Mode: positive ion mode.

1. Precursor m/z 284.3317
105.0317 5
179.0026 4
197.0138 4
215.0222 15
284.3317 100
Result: Best ion formula, uncertain: C19H42N+. Elutes at 7.6 min.

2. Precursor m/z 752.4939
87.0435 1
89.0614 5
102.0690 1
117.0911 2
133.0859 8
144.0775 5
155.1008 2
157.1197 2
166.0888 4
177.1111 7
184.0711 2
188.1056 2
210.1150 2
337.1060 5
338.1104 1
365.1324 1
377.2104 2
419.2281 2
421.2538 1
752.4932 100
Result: Low-mass fragments fit 89.0614 C4H9O2+, 87.0435 C4H7O2+. Possible markers: 89.0614 (polyethylene glycol unit). No formula scored well. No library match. Elutes at 8.9 min.

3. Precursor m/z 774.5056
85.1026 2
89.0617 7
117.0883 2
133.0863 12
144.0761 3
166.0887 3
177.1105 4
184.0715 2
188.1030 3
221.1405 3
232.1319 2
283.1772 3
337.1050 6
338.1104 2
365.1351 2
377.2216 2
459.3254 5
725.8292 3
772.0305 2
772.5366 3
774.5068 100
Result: Low-mass fragments fit 89.0617 C4H9O2+, 85.1026 C6H13+. Possible markers: 89.0617 (polyethylene glycol unit). No formula scored well. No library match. Elutes at 8.9 min.

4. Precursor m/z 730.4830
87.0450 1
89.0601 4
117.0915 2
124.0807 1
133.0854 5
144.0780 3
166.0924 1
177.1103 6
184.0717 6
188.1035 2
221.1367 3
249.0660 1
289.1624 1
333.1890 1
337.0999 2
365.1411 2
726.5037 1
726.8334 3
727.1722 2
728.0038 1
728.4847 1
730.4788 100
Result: Low-mass fragments fit 89.0601 C4H9O2+, 87.0450 C4H7O2+. Possible markers: 89.0601 (polyethylene glycol unit). No formula scored well. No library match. Elutes at 8.9 min.

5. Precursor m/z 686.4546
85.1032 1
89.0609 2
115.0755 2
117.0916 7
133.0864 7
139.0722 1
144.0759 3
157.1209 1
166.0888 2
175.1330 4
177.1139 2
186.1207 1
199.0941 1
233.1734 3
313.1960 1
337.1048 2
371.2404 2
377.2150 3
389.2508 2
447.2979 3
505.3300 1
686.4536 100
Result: Low-mass fragments fit 89.0609 C4H9O2+, 85.1032 C6H13+. Possible markers: 89.0609 (polyethylene glycol unit). No formula scored well. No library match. Elutes at 9.0 min.

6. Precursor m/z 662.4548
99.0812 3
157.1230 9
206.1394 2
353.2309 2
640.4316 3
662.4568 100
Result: Ranked ion formulas (unconfirmed): C38H65NO6P+ (82% of fragment height). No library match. Elutes at 9.6 min.

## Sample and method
MS platform: maXis
Method: C18 RP-UPLC maXis Impact positive mode
Run type: blank
MassIVE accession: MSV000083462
